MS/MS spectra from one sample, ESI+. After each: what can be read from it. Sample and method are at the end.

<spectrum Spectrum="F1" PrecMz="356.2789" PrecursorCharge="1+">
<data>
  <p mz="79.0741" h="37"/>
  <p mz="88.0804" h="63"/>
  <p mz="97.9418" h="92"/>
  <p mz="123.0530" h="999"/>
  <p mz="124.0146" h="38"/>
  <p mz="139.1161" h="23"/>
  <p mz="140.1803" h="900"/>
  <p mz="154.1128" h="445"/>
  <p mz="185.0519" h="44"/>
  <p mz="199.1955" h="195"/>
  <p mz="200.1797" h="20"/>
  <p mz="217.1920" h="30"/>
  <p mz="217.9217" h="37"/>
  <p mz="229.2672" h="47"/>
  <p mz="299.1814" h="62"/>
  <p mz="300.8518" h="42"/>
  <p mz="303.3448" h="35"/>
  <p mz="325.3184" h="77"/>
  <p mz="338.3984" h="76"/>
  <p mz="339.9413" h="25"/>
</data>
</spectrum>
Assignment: Tentative composition C20H38NO4+. This scan alone may not settle the call. Much of the strong signal is not assigned to this ion. tR 1.1 min.

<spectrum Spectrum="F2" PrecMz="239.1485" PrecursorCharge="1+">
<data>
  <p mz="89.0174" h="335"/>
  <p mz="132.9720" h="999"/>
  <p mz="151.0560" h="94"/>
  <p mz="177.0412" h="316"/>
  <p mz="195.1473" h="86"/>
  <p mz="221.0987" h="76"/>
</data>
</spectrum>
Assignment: The ion is C10H23O6+. This scan alone may not settle the call. Much of the strong signal is not assigned to this ion. tR 2.7 min.

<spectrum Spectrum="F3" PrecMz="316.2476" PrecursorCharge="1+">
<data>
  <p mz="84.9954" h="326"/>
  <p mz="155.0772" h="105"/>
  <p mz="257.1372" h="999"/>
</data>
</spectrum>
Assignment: Tentative composition C17H34NO4+. This scan alone may not settle the call. Much of the strong signal is not assigned to this ion. tR 3.4 min.

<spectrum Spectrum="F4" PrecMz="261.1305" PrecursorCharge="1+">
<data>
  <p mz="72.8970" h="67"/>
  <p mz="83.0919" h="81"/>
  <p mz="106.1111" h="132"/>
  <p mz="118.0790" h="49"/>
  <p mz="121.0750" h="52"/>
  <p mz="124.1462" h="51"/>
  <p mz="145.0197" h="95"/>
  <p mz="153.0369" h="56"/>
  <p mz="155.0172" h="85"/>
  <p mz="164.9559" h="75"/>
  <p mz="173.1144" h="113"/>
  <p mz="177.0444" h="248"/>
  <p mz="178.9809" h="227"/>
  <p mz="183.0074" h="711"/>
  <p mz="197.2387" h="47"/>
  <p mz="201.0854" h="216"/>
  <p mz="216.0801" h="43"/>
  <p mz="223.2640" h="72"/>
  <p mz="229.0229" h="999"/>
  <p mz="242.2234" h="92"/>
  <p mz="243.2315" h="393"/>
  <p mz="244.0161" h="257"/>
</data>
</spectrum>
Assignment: Tentative composition C10H22NaO6+. This ion alone may not settle the call. Much of the strong signal is not assigned to this ion. tR 2.8 min.

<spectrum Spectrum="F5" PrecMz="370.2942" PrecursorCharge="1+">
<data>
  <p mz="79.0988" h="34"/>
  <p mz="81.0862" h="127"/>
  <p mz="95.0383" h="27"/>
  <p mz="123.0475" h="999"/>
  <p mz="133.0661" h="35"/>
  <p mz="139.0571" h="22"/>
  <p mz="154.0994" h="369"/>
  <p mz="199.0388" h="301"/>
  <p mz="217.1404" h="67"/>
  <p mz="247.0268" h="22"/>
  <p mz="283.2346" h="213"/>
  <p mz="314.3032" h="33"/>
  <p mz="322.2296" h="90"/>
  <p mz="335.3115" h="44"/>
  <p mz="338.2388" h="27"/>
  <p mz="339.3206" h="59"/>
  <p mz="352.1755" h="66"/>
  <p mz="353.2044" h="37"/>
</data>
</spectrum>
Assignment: Tentative composition C21H40NO4+. This scan alone may not settle the call. tR 2.4 min.

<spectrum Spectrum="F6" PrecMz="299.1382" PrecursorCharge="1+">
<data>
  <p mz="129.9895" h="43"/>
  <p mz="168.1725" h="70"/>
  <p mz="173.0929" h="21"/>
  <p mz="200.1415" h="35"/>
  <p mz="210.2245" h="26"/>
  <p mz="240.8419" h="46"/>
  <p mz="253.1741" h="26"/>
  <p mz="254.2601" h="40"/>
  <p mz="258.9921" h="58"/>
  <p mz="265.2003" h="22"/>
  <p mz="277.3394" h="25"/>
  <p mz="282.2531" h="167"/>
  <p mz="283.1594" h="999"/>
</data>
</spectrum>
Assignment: Tentative composition C17H19N2O3+. This scan alone may not settle the call. Much of the strong signal is not assigned to this ion. tR 3.1 min.

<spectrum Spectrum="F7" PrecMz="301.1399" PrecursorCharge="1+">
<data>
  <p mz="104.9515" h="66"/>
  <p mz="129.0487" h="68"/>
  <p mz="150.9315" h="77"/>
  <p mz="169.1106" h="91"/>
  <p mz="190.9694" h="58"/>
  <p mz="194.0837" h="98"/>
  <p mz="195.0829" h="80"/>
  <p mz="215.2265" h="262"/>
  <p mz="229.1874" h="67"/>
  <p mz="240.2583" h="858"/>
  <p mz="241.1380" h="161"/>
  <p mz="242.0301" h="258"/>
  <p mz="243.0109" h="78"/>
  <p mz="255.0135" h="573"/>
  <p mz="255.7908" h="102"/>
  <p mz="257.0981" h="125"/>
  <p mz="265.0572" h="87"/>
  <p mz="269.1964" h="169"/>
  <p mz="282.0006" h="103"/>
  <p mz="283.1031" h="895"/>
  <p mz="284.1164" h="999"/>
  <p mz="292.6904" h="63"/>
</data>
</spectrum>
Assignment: Tentative composition C16H22NaO4+. This scan alone may not settle the call. Much of the strong signal is not assigned to this ion. tR 2.9 min.

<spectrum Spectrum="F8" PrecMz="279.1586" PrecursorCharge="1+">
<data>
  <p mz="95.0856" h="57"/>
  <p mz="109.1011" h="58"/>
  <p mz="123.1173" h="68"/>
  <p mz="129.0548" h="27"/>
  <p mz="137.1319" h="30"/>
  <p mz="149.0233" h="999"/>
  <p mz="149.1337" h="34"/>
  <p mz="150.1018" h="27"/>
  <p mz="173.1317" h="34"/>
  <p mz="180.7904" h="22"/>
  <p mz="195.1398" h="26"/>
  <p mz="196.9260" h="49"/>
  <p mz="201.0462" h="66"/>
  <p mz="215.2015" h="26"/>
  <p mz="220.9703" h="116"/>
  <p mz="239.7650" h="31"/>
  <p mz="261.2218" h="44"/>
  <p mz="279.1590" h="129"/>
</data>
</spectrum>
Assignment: Likely formula C16H22O4 ([M+H]+, ion C16H23O4+). Likely class: Benzene and substituted derivatives. Confidence 0.92. tR 3.4 min.
Chance of each structure for C16H22O4 [M+H]+: Dibutyl phthalate, CCCCOC(=O)c1ccccc1C(=O)OCCCC, p=0.30; Diisobutyl phthalate, CC(C)COC(=O)c1ccccc1C(=O)OCC(C)C, p=0.11; MEHP, CCCCC(CC)COC(=O)c1ccccc1C(=O)O, p=0.08; Octyl hydrogen phthalate, CCCCCCCCOC(=O)c1ccccc1C(=O)O, p=0.05; something else, p=0.46
Fragment ions: 95.0856: C7H11+; 109.1011: C8H13+; 123.1173: C9H15+; 149.0233: C8H5O3+; 279.1590: C16H23O4+ precursor

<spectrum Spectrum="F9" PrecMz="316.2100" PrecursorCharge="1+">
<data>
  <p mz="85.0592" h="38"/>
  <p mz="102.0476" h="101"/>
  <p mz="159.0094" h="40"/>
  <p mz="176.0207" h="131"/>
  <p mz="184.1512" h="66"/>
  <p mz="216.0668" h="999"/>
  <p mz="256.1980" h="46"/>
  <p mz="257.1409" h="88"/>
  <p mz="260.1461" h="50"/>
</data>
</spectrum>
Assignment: The ion is C16H30NO5+. This scan alone may not settle the call. Much of the strong signal is not assigned to this ion. tR 3.1 min.

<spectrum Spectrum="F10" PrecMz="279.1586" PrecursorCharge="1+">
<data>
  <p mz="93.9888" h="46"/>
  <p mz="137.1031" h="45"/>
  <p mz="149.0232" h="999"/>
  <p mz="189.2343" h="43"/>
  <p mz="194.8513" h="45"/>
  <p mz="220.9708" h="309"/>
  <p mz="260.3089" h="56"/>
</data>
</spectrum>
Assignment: Likely formula C16H22O4 ([M+H]+, ion C16H23O4+). Likely class: Benzene and substituted derivatives. Confidence 0.87. tR 0.1 min.
Chance of each structure for C16H22O4 [M+H]+: Diisobutyl phthalate, CC(C)COC(=O)c1ccccc1C(=O)OCC(C)C, p=0.21; Dibutyl phthalate, CCCCOC(=O)c1ccccc1C(=O)OCCCC, p=0.07; Octyl hydrogen phthalate, CCCCCCCCOC(=O)c1ccccc1C(=O)O, p=0.05; something else, p=0.67
Fragment ions: 149.0232: C8H5O3+

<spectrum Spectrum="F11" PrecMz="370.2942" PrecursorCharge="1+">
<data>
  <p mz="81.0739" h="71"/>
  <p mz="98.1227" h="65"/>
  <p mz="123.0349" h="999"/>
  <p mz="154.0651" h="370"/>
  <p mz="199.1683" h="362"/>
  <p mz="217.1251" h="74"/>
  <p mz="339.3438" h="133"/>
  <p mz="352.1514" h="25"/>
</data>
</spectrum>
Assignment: Tentative composition C21H40NO4+. tR 1.6 min.

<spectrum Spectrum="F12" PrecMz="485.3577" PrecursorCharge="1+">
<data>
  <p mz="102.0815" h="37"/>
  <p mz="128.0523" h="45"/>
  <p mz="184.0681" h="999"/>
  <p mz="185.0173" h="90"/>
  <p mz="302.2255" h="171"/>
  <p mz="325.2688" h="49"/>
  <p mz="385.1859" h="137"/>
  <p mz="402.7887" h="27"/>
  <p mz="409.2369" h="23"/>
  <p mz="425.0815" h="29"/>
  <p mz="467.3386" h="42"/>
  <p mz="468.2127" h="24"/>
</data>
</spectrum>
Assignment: Likely formula C26H48N2O6 ([M+H]+, ion C26H49N2O6+). This scan alone may not settle the call. Confidence 0.81. tR 3.5 min.
Chance of each structure for C26H48N2O6 [M+H]+: CC1(C)CC(OC(=O)CCC(=O)OC2CC(C)(C)N(CCO)C(C)(C)C2)CC(C)(C)N1CCO, p=0.40; CCON1C(C)(C)CC(OC(=O)CCC(=O)OC2CC(C)(C)N(OCC)C(C)(C)C2)CC1(C)C, p=0.04; something else, p=0.56

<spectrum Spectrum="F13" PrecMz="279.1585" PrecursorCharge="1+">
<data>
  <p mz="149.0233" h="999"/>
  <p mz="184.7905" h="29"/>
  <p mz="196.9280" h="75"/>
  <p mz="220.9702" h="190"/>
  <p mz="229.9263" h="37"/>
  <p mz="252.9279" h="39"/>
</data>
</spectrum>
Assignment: Likely formula C16H22O4 ([M+H]+, ion C16H23O4+). Likely class: Benzene and substituted derivatives. Confidence 0.96. tR 0.8 min.
Chance of each structure for C16H22O4 [M+H]+: Dibutyl phthalate, CCCCOC(=O)c1ccccc1C(=O)OCCCC, p=0.30; Diisobutyl phthalate, CC(C)COC(=O)c1ccccc1C(=O)OCC(C)C, p=0.11; MEHP, CCCCC(CC)COC(=O)c1ccccc1C(=O)O, p=0.08; Octyl hydrogen phthalate, CCCCCCCCOC(=O)c1ccccc1C(=O)O, p=0.05; something else, p=0.46
Fragment ions: 149.0233: C8H5O3+

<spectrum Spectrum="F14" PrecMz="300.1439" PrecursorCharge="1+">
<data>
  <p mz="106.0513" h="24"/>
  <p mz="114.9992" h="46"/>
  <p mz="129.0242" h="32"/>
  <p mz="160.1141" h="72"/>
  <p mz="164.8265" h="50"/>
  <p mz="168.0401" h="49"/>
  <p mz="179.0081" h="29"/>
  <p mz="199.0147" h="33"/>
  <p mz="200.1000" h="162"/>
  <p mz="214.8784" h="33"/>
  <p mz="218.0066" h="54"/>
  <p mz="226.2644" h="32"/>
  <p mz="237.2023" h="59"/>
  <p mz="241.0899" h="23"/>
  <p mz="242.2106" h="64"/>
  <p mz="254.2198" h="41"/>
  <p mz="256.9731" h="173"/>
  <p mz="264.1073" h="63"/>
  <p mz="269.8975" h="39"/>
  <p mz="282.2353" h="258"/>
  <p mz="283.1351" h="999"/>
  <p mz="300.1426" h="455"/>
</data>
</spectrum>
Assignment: Tentative composition C14H22NO6+. This scan alone may not settle the call. Much of the strong signal is not assigned to this ion. tR 4.1 min.

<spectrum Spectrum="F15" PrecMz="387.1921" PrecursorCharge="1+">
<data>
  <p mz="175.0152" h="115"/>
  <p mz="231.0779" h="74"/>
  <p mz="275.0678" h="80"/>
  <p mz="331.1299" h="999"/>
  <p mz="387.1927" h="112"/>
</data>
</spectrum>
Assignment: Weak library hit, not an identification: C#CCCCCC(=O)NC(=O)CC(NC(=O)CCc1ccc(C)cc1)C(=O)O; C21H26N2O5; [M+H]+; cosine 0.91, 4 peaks. Ranked ion formulas (unconfirmed): C19H32O6P+, score 0.36. Losses from the precursor: C4H8 to 331.1299. tR 4.1 min.

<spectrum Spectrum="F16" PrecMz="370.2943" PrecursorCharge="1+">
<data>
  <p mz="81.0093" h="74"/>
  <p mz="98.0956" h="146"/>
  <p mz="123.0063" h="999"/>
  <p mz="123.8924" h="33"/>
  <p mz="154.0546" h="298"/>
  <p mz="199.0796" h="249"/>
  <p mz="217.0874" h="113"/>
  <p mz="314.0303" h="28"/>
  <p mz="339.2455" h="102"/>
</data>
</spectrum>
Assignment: Tentative composition C21H40NO4+. This scan alone may not settle the call. tR 3.7 min.

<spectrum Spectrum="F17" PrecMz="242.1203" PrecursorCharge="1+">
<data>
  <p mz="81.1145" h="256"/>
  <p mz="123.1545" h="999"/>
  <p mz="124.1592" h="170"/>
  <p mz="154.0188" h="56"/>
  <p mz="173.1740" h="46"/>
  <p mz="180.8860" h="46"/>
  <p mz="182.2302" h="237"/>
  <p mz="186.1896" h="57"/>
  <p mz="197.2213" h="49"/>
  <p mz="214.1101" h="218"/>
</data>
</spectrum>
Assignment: Tentative composition C12H20NO2S+. This scan alone may not settle the call. Much of the strong signal is not assigned to this ion. tR 0.4 min.

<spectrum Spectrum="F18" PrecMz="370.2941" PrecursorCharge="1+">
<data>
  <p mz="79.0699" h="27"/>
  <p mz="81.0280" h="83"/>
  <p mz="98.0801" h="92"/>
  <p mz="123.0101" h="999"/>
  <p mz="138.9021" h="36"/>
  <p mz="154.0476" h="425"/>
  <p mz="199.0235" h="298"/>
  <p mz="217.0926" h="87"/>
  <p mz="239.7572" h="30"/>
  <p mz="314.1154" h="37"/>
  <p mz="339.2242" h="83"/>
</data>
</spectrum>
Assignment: Tentative composition C21H40NO4+. This scan alone may not settle the call. Much of the strong signal is not assigned to this ion. tR 4.4 min.

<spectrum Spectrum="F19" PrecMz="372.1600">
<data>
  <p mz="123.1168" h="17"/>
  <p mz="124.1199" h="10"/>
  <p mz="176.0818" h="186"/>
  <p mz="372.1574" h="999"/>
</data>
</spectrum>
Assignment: Likely Trazodone, O=c1n(CCCN2CCN(c3cccc(Cl)c3)CC2)nc2ccccn12 (C19H22ClN5O, [M+H]+). Likely class: Diazinanes. Confidence 0.83. tR 3.8 min.
Chance of each structure for C19H22ClN5O [M+H]+: Trazodone, O=c1n(CCCN2CCN(c3cccc(Cl)c3)CC2)nc2ccccn12, p=0.83; something else, p=0.17
Fragment ions: 123.1168: C9H15+; 176.0818: C9H10N3O+ (piece *CCCn1nc2ccccn2c1=O); 372.1574: C19H23ClN5O+ precursor

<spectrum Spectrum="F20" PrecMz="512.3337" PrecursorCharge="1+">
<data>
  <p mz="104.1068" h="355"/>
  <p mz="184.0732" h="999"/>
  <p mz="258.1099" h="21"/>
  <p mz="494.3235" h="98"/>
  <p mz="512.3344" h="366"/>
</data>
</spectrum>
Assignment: Tentatively the lipid LPC 16:0;O (C24H50NO8P, [M+H]+). Confidence 0.99. tR 3.6 min.
Fragment ions: 104.1068: C5H14NO+; 184.0732: C5H15NO4P+; 494.3235: C24H49NO7P+ (H2O lost); 512.3344: C24H51NO8P+ precursor

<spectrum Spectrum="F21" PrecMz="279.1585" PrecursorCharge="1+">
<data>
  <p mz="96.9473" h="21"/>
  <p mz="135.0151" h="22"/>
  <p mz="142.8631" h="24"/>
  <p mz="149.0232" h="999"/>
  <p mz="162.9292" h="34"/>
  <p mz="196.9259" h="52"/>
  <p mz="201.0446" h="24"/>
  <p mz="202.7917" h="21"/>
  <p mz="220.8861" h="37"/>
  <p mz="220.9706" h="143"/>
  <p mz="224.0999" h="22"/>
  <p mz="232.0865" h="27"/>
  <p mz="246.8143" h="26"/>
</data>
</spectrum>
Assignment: Likely formula C16H22O4 ([M+H]+, ion C16H23O4+). Likely class: Benzene and substituted derivatives. This scan alone may not settle the call. Confidence 0.90. tR 1.1 min.
Chance of each structure for C16H22O4 [M+H]+: Dibutyl phthalate, CCCCOC(=O)c1ccccc1C(=O)OCCCC, p=0.29; Diisobutyl phthalate, CC(C)COC(=O)c1ccccc1C(=O)OCC(C)C, p=0.09; MEHP, CCCCC(CC)COC(=O)c1ccccc1C(=O)O, p=0.06; Octyl hydrogen phthalate, CCCCCCCCOC(=O)c1ccccc1C(=O)O, p=0.04; something else, p=0.52
Fragment ions: 149.0232: C8H5O3+

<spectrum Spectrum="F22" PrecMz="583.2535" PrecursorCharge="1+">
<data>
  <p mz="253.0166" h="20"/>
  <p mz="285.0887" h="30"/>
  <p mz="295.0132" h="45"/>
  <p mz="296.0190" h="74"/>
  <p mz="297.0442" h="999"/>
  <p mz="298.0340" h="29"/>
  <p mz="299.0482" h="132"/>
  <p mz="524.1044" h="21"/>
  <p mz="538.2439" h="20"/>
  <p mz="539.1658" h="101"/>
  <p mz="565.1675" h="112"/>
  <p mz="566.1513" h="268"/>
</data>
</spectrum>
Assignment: Tentative composition C33H35N4O6+. This scan alone may not settle the call. Confidence 0.69. tR 2.5 min.

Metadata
Instrument: LTQ Velos ETD
Preparation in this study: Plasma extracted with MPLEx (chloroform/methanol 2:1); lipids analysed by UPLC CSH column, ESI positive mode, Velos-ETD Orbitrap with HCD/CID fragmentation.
Method: LC-MS/MS lipidomics, positive mode
Run type: pooled QC
Data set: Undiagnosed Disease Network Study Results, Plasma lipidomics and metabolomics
